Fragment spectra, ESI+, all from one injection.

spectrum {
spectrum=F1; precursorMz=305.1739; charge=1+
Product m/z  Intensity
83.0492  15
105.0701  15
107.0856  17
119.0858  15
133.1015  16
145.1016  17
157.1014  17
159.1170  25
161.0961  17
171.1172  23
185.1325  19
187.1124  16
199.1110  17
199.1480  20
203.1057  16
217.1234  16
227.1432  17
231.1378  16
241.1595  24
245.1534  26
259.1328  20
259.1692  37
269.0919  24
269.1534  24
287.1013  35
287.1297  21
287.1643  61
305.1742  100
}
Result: Small ions: 171.1172 C13H15+, 159.1170 C12H15+, 119.0858 C9H11+, 107.0856 C8H11+, 105.0701 C8H9+, 83.0492 C5H7O+. Formula: undetermined. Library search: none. RT 405 s.

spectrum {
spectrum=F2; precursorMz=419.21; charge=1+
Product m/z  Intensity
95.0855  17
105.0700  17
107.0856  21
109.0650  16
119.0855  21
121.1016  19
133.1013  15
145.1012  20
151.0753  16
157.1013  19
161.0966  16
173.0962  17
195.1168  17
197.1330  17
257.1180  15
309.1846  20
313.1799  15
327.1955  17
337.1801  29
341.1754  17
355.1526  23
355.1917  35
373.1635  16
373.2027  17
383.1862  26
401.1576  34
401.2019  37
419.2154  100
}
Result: Small ions: 121.1016 C9H13+, 119.0855 C9H11+, 109.0650 C7H9O+, 107.0856 C8H11+, 105.0700 C8H9+, 95.0855 C7H11+. Formula: undetermined. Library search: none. RT 409 s.

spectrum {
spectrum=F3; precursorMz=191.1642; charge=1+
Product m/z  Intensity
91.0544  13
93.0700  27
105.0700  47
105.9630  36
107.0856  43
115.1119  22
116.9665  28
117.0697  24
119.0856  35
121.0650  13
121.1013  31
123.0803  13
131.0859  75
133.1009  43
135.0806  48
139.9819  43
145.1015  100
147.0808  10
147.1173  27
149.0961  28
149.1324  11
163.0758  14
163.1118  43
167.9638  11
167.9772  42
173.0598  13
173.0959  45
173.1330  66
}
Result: Small ions: 115.1119 C7H15O+. Formula: undetermined. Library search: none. RT 411 s.

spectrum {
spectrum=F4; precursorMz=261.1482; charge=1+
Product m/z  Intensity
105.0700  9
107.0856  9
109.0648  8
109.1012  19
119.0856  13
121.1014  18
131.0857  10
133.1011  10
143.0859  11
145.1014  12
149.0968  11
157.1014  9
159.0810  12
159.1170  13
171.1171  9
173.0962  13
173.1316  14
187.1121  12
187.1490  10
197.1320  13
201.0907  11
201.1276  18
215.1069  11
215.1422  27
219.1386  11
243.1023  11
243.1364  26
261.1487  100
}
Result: Small ions: 171.1171 C13H15+, 159.1170 C12H15+, 149.0968 C10H13O+, 143.0859 C11H11+, 131.0857 C10H11+, 121.1014 C9H13+, 119.0856 C9H11+, 109.1012 C8H13+, 109.0648 C7H9O+, 107.0856 C8H11+, 105.0700 C8H9+. Formula: undetermined. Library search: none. RT 411 s.

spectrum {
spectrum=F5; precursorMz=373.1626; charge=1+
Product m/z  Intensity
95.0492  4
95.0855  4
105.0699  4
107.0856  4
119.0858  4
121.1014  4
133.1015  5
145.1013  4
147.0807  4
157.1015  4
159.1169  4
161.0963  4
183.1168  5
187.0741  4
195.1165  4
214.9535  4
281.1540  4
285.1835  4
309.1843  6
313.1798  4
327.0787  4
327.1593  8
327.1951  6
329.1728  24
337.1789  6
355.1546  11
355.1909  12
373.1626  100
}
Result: Small ions: 159.1169 C12H15+, 121.1014 C9H13+, 119.0858 C9H11+, 107.0856 C8H11+, 105.0699 C8H9+, 95.0855 C7H11+, 95.0492 C6H7O+. Formula: undetermined. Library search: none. RT 412 s.

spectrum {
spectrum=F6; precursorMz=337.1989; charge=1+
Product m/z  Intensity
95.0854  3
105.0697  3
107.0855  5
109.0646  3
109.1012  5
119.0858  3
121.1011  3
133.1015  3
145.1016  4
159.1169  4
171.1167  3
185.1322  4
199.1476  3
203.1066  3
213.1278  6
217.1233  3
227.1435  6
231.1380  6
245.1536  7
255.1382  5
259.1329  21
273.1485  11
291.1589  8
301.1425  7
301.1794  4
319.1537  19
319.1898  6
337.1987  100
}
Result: Small ions: 171.1167 C13H15+, 159.1169 C12H15+, 121.1011 C9H13+, 119.0858 C9H11+, 109.1012 C8H13+, 107.0855 C8H11+, 105.0697 C8H9+, 95.0854 C7H11+. Formula: undetermined. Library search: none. RT 416 s.

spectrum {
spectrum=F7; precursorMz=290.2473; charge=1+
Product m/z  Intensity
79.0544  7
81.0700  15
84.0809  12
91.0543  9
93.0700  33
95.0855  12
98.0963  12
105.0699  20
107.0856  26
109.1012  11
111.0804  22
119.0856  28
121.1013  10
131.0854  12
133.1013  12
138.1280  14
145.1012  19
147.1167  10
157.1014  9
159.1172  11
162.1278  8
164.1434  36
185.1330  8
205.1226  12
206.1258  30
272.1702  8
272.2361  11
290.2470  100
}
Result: Small ions: 164.1434 C11H18N+, 162.1278 C11H16N+, 159.1172 C12H15+, 147.1167 C11H15+, 138.1280 C9H16N+, 131.0854 C10H11+, 121.1013 C9H13+, 119.0856 C9H11+, 111.0804 C7H11O+, 109.1012 C8H13+, 107.0856 C8H11+, 105.0699 C8H9+, 98.0963 C6H12N+, 95.0855 C7H11+, 93.0700 C7H9+, 91.0543 C7H7+, 84.0809 C5H10N+, 81.0700 C6H9+, 79.0544 C6H7+. Possible markers: 91.0543 (benzyl or tropylium), 84.0809 (lysine or pipecolate immonium). Formula: undetermined. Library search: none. RT 418 s.

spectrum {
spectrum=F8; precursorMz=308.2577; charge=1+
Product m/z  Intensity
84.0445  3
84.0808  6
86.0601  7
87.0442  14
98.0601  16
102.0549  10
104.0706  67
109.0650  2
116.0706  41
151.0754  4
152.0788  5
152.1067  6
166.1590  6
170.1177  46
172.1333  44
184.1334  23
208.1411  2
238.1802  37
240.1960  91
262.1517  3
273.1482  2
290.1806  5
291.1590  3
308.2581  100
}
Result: Small ions: 172.1333 C9H18NO2+, 170.1177 C9H16NO2+, 166.1590 C11H20N+, 116.0706 C5H10NO2+, 104.0706 C4H10NO2+, 102.0549 C4H8NO2+, 98.0601 C5H8NO+, 87.0442 C4H7O2+, 86.0601 C4H8NO+, 84.0808 C5H10N+. Formula: undetermined. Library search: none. RT 418 s.

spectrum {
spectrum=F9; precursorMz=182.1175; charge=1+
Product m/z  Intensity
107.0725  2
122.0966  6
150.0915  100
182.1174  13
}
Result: Small ions: 150.0915 C9H12NO+, 122.0966 C8H12N+. Formula: undetermined. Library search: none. RT 419 s.

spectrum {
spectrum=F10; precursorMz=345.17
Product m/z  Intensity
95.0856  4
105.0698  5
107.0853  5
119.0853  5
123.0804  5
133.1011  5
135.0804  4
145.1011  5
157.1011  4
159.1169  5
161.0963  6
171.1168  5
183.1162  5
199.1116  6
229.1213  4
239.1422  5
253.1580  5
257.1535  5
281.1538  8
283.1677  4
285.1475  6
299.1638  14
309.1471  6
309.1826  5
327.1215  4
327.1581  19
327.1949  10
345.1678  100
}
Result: Small ions: 171.1168 C13H15+, 159.1169 C12H15+, 135.0804 C9H11O+, 123.0804 C8H11O+, 119.0853 C9H11+, 107.0853 C8H11+, 105.0698 C8H9+, 95.0856 C7H11+. Formula: undetermined. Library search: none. RT 420 s.

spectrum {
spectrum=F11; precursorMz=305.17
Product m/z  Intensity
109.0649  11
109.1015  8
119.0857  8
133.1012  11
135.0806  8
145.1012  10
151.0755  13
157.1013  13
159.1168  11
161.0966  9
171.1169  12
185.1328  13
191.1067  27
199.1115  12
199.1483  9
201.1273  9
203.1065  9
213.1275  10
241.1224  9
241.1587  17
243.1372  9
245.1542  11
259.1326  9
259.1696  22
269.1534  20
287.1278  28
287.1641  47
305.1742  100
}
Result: Probably not a sample metabolite as such: calcium adduct ion, CaC13H31NO2S+. RT 423 s.

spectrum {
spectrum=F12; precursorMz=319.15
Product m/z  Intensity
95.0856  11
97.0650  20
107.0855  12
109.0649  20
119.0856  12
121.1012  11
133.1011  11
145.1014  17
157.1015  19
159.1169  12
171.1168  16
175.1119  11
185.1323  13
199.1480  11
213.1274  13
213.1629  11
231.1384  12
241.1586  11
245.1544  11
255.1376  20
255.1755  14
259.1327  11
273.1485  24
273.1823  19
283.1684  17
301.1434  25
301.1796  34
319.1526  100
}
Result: Small ions: 159.1169 C12H15+, 121.1012 C9H13+, 119.0856 C9H11+, 109.0649 C7H9O+, 107.0855 C8H11+, 97.0650 C6H9O+, 95.0856 C7H11+. Formula: undetermined. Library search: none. RT 424 s.

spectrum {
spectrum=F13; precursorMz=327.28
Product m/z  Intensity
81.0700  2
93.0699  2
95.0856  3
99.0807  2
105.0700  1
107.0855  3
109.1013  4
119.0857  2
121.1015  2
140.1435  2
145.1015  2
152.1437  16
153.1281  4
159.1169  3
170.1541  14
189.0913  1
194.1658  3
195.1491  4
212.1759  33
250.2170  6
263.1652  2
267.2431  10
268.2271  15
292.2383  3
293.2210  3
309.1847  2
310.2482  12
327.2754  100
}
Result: Small ions: 159.1169 C12H15+, 152.1437 C10H18N+, 140.1435 C9H18N+, 121.1015 C9H13+, 119.0857 C9H11+, 109.1013 C8H13+, 107.0855 C8H11+, 99.0807 C6H11O+, 95.0856 C7H11+, 93.0699 C7H9+, 81.0700 C6H9+. Formula: undetermined. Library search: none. RT 425 s.

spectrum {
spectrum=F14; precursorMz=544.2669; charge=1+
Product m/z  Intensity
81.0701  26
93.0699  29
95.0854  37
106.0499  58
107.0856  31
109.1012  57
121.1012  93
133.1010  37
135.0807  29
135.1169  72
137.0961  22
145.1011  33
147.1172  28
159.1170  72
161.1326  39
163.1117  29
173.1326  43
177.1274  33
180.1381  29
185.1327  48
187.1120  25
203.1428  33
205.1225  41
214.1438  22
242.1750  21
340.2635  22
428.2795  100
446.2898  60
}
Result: Small ions: 173.1326 C13H17+, 161.1326 C12H17+, 159.1170 C12H15+, 147.1172 C11H15+, 137.0961 C9H13O+, 135.1169 C10H15+, 135.0807 C9H11O+, 121.1012 C9H13+, 109.1012 C8H13+, 107.0856 C8H11+, 106.0499 C3H8NO3+, 95.0854 C7H11+, 93.0699 C7H9+, 81.0701 C6H9+. Formula: undetermined. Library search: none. RT 426 s.

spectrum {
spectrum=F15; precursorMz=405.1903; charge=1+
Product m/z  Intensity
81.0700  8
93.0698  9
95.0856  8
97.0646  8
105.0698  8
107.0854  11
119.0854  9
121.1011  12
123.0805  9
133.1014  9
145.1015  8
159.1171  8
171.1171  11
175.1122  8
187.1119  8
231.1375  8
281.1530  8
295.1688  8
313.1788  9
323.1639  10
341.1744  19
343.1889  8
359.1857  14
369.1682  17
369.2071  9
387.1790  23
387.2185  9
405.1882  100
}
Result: Small ions: 171.1171 C13H15+, 159.1171 C12H15+, 123.0805 C8H11O+, 121.1011 C9H13+, 119.0854 C9H11+, 107.0854 C8H11+, 105.0698 C8H9+, 95.0856 C7H11+, 93.0698 C7H9+, 81.0700 C6H9+. Formula: undetermined. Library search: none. RT 427 s.

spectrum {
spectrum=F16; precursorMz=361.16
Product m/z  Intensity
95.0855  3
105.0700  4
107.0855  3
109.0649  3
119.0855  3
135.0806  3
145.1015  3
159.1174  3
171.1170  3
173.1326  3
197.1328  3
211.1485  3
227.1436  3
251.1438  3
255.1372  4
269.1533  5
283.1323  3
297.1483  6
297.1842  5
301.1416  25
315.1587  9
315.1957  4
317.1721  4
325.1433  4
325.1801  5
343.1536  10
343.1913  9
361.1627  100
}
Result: Small ions: 173.1326 C13H17+, 171.1170 C13H15+, 159.1174 C12H15+, 135.0806 C9H11O+, 119.0855 C9H11+, 109.0649 C7H9O+, 107.0855 C8H11+, 105.0700 C8H9+, 95.0855 C7H11+. Formula: undetermined. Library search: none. RT 427 s.

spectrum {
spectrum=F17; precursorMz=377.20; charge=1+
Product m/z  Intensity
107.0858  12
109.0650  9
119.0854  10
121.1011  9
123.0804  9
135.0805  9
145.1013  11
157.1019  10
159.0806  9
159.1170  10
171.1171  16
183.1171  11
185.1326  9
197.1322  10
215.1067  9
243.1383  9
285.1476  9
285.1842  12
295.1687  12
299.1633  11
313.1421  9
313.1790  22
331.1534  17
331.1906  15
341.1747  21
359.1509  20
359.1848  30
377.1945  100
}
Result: Probably not a sample metabolite as such: calcium adduct ion, CaC17H36NO3Cl+. RT 428 s.

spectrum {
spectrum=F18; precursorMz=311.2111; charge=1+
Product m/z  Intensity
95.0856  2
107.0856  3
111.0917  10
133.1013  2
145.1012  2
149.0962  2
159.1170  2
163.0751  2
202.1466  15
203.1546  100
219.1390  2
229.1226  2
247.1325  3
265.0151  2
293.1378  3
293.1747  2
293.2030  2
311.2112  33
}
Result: Small ions: 111.0917 C6H11N2+. Formula: undetermined. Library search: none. RT 430 s.

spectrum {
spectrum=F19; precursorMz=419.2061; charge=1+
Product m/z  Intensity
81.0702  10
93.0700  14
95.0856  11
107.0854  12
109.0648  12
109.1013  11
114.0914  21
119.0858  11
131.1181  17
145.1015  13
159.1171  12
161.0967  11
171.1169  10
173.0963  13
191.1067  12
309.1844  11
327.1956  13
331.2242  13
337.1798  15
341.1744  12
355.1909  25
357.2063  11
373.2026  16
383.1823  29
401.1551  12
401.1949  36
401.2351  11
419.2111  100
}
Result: Small ions: 171.1169 C13H15+, 159.1171 C12H15+, 131.1181 C6H15N2O+, 119.0858 C9H11+, 114.0914 C6H12NO+, 109.1013 C8H13+, 109.0648 C7H9O+, 107.0854 C8H11+, 95.0856 C7H11+, 93.0700 C7H9+, 81.0702 C6H9+. Formula: undetermined. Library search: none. RT 430 s.

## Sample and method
Source given for the study: environmental samples
MS platform: Q Exactive
Sample: latitude and longitude as deposited: 34.85 N, 121.50 W; material: seawater dissolved organic matter; extract: PPL solid-phase extraction, methanol elution; method: C18 reverse phase, positive ESI, Q Exactive
Dataset: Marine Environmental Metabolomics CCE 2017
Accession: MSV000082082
